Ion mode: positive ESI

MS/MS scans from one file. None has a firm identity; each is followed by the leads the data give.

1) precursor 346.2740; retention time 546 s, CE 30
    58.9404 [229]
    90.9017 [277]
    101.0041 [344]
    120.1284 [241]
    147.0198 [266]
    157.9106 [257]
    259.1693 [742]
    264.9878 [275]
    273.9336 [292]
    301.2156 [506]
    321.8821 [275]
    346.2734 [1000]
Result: Ion formula probably C22H36NO2+. Some main peaks are unassigned, so the spectrum may be mixed.

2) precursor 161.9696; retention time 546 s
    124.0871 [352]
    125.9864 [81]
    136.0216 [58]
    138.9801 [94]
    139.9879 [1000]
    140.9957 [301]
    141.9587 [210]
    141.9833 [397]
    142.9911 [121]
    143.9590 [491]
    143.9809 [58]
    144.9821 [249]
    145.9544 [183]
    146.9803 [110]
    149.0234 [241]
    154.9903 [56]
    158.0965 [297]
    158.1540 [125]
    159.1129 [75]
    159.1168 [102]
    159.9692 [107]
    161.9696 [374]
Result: Precursor loses H2O to 143.9590. Formula: undetermined. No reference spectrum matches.

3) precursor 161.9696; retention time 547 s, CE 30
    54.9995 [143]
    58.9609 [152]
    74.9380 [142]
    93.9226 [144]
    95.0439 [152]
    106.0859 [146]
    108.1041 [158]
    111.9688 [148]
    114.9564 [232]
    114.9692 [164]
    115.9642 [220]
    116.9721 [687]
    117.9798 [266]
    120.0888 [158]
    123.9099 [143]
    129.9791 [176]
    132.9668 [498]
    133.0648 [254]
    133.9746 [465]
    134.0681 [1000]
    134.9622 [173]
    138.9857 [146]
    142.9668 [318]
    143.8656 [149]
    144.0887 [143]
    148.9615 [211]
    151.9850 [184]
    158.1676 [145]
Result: Likely inorganic or metal-containing ion. Estimated probability 0.65.

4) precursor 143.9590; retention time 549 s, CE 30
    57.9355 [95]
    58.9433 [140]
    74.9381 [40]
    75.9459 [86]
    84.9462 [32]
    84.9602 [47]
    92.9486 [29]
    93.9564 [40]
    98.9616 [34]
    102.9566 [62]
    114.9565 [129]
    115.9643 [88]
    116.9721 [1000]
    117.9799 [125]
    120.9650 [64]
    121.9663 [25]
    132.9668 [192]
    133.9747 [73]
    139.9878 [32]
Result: Likely inorganic or metal-containing ion. Estimated probability 0.80.

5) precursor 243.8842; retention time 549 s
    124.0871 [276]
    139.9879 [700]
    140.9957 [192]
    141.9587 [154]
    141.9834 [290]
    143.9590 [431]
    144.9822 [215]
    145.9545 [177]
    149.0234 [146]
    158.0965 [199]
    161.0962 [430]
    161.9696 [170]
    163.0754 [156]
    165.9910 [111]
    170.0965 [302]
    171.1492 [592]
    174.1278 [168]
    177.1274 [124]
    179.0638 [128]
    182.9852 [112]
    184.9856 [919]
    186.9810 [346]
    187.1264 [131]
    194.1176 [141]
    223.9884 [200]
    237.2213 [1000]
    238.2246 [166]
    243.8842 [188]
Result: Likely inorganic or metal-containing ion. A better scan would help confirm this. Estimated probability 0.78.

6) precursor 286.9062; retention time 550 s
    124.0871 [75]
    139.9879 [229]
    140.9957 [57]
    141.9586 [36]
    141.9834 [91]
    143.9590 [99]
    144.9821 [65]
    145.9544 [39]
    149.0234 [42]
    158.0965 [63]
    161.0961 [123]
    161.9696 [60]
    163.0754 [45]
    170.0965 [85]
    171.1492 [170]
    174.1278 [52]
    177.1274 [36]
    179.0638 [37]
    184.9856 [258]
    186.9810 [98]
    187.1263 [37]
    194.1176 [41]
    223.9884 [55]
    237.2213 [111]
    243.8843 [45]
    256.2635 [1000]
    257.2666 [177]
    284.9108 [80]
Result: Likely inorganic or metal-containing ion. A better scan would help confirm this. Estimated probability 0.78.

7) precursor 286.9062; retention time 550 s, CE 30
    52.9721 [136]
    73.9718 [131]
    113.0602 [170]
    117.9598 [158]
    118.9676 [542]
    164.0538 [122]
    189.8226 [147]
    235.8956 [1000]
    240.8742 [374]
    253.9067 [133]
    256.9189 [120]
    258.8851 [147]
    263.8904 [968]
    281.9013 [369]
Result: Likely inorganic or metal-containing ion. Estimated probability 0.80.

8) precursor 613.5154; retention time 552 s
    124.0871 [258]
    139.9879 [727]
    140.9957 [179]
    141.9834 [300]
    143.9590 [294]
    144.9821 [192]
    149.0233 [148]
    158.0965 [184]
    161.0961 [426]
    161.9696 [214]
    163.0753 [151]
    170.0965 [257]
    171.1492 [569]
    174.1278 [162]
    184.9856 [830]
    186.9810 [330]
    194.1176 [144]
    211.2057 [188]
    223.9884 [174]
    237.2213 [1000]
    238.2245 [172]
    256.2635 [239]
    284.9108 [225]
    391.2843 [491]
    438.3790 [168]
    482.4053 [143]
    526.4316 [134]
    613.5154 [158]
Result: Ion formula probably C35H69N2O6+. A better scan would help confirm this.

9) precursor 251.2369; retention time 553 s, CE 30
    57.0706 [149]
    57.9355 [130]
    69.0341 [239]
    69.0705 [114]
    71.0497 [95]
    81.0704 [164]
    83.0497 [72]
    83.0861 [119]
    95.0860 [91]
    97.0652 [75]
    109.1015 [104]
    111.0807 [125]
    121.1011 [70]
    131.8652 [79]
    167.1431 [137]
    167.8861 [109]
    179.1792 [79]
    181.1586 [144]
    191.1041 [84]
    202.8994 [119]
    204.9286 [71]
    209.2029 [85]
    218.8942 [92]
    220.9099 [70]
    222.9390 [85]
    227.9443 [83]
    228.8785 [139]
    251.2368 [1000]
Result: C17H31O+; most likely C17H30O as [M+H]+. No structure assigned. Estimated probability 0.81.
Assigned peaks: 251.2368 = C17H31O+ (precursor); 181.1586 = C12H21O+ (C5H10 lost); 179.1792 = C13H23+ (C4H8O lost); 167.1431 = C11H19O+ (C6H12 lost); 121.1011 = C9H13+; 111.0807 = C7H11O+; 109.1015 = C8H13+; 97.0652 = C6H9O+; 95.0860 = C7H11+; 83.0861 = C6H11+; 83.0497 = C5H7O+; 81.0704 = C6H9+; 71.0497 = C4H7O+; 69.0705 = C5H9+; 69.0341 = C4H5O+; 57.0706 = C4H9+

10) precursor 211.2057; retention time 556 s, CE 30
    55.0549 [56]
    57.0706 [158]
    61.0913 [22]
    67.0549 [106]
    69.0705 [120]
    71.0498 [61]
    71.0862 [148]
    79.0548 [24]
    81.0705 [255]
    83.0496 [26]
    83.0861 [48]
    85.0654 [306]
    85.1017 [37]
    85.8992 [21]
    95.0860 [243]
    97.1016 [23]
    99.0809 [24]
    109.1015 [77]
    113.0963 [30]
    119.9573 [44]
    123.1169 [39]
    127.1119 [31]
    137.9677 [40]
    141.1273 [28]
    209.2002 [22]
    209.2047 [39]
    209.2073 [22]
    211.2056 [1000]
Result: C14H27O+; most likely C14H26O as [M+H]+. No structure assigned. A better scan would help confirm this. Estimated probability 0.92.
Chance of each structure for C14H26O [M+H]+: tetradec-3-en-2-one, CCCCCCCCCCC=CC(C)=O 14%; 12-methyltridec-3-en-2-one, CC(=O)C=CCCCCCCCC(C)C 12%; other 74%
Assigned peaks: 211.2056 = C14H27O+ (precursor); 141.1273 = C9H17O+ (C5H10 lost); 127.1119 = C8H15O+ (C6H12 lost); 123.1169 = C9H15+ (C5H12O lost); 113.0963 = C7H13O+ (C7H14 lost); 109.1015 = C8H13+; 99.0809 = C6H11O+; 97.1016 = C7H13+; 95.0860 = C7H11+; 85.1017 = C6H13+; 85.0654 = C5H9O+; 83.0861 = C6H11+; 83.0496 = C5H7O+; 81.0705 = C6H9+; 79.0548 = C6H7+; 71.0862 = C5H11+; 71.0498 = C4H7O+; 69.0705 = C5H9+; 67.0549 = C5H7+; 57.0706 = C4H9+; 55.0549 = C4H7+

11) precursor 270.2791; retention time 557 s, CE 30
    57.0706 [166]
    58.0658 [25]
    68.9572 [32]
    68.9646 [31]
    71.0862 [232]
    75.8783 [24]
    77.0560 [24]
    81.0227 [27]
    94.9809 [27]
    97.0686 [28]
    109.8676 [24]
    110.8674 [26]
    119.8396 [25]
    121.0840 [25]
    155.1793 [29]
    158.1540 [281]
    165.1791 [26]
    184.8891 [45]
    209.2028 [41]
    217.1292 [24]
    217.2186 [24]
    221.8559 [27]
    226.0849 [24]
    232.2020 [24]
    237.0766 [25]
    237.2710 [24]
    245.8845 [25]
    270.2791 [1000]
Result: C17H36NO+; most likely C17H35NO as [M+H]+. No structure assigned. Estimated probability 0.74.
Assigned peaks: 270.2791 = C17H36NO+ (precursor); 158.1540 = C9H20NO+; 155.1793 = C11H23+; 71.0862 = C5H11+; 58.0658 = C3H8N+; 57.0706 = C4H9+

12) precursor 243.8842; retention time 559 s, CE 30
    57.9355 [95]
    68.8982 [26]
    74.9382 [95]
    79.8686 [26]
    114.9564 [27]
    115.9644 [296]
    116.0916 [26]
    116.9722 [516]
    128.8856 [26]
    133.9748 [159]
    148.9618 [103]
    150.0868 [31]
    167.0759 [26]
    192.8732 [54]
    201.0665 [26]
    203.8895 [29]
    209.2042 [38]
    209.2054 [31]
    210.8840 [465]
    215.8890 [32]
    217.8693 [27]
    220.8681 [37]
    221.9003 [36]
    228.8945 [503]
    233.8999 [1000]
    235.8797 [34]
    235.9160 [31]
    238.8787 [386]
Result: Likely inorganic or metal-containing ion. Estimated probability 0.80.

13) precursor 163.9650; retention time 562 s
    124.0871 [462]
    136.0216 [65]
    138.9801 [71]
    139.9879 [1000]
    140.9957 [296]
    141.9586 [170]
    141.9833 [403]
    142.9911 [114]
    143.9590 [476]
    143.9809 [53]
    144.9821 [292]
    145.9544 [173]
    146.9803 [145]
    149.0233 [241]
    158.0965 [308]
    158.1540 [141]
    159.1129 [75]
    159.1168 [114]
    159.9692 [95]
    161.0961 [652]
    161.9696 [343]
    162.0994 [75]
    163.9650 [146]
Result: Likely inorganic or metal-containing ion. A better scan would help confirm this. Estimated probability 0.78.

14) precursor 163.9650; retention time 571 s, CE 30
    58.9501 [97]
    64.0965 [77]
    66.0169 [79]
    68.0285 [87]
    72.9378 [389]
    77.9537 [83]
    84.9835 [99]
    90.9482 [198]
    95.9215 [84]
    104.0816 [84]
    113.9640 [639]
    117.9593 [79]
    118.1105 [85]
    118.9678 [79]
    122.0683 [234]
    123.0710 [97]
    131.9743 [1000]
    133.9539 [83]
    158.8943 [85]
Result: Likely inorganic or metal-containing ion. Estimated probability 0.80.

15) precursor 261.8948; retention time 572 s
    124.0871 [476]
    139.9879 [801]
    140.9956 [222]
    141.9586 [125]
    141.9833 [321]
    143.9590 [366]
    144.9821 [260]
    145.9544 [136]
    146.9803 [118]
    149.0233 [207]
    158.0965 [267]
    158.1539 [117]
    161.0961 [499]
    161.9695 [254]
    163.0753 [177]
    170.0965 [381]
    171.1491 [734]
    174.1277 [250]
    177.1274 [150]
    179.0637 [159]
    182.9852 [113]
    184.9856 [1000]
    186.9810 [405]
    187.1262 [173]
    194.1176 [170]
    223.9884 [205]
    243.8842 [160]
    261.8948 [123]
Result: Precursor loses H2O to 243.8842. Formula: undetermined. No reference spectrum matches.

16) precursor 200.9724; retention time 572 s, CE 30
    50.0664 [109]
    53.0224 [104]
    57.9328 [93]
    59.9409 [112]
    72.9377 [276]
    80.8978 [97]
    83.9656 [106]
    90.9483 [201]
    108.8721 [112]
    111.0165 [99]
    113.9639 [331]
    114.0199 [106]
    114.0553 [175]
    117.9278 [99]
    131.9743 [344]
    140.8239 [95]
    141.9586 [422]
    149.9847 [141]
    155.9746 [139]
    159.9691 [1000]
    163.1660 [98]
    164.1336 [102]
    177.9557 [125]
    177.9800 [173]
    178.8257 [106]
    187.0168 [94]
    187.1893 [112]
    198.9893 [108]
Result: Likely inorganic or metal-containing ion. Estimated probability 0.65.

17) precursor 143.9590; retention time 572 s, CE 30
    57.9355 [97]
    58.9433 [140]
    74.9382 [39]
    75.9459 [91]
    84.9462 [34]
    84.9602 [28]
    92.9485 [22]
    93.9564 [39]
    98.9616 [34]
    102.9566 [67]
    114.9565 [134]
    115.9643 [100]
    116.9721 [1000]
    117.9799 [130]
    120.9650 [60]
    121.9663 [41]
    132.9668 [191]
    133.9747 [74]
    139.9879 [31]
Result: Likely inorganic or metal-containing ion. Estimated probability 0.80.

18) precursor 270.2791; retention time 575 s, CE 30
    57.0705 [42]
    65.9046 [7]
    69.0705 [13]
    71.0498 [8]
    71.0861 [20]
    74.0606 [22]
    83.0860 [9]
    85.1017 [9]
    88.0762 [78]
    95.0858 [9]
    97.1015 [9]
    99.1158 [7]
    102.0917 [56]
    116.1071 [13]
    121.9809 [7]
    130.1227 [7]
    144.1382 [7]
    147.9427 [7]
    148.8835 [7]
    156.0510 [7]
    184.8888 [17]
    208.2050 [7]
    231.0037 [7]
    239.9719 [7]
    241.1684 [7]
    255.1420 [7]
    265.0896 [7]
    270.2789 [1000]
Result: [M+H]+ of C17H35NO; a weak lead is Heptadecanamide, CCCCCCCCCCCCCCCCC(N)=O or something close to it. Estimated probability 0.53.
Chance of each structure for C17H35NO [M+H]+: Heptadecanamide, CCCCCCCCCCCCCCCCC(N)=O 53%; other 47%
Assigned peaks: 270.2789 = C17H36NO+ (precursor); 144.1382 = C8H18NO+; 130.1227 = C7H16NO+; 116.1071 = C6H14NO+; 102.0917 = C5H12NO+; 97.1015 = C7H13+; 95.0858 = C7H11+; 88.0762 = C4H10NO+; 85.1017 = C6H13+; 83.0860 = C6H11+; 74.0606 = C3H8NO+; 71.0861 = C5H11+; 71.0498 = C4H7O+; 69.0705 = C5H9+; 57.0705 = C4H9+

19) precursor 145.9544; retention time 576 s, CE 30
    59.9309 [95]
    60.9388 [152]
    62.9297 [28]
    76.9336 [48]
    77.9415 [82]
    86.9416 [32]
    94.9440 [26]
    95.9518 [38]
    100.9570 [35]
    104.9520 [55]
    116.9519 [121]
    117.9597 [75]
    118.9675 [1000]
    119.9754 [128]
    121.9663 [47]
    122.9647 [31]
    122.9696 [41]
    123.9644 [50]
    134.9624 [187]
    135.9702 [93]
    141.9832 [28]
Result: Likely inorganic or metal-containing ion. Estimated probability 0.80.
